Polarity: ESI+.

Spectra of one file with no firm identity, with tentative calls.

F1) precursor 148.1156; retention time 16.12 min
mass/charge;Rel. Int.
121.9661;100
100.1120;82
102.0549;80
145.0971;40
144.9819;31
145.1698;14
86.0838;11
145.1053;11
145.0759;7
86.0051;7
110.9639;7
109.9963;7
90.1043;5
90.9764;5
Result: Precursor loses CH4S to 100.1120. Fragments with one fitting formula: 100.1120 C6H14N+.

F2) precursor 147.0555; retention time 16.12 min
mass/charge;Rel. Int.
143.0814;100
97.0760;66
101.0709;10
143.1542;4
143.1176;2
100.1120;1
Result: Fragments with one fitting formula: 97.0760 C5H9N2+.

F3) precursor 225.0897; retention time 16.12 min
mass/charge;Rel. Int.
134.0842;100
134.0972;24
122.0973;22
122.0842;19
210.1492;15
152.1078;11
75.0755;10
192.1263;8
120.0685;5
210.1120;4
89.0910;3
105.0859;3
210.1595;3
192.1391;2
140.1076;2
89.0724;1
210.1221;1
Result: Fragments with one fitting formula: 134.0972 C9H12N+, 122.0973 C8H12N+. Formula candidates: C10H14ClN4+ 0.23.

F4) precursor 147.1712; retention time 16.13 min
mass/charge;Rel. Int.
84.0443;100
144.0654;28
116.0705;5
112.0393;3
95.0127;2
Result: No annotation.

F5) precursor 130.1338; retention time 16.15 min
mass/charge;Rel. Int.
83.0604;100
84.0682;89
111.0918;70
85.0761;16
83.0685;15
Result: C6H16N3+; most likely C6H15N3 as [M+H]+. No structure assigned.

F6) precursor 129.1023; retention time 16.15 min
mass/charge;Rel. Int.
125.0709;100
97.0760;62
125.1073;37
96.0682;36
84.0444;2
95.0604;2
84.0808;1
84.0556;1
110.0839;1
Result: C6H13N2O+; most likely C6H12N2O as [M+H]+. No structure assigned. Much of the strong signal is not assigned to this ion.

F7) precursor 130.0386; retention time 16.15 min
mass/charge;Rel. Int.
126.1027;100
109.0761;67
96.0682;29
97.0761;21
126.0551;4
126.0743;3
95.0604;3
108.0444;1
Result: No annotation.

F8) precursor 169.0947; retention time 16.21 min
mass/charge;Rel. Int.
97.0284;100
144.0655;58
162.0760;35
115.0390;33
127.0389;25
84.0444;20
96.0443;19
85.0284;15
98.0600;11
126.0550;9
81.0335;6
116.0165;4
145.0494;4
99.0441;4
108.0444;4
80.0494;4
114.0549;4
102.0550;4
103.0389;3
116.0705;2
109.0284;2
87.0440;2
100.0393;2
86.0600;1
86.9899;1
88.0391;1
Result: Ion formula probably C6H14N2NaO2+. This ion alone may not settle the call. Much of the strong signal is not assigned to this ion.
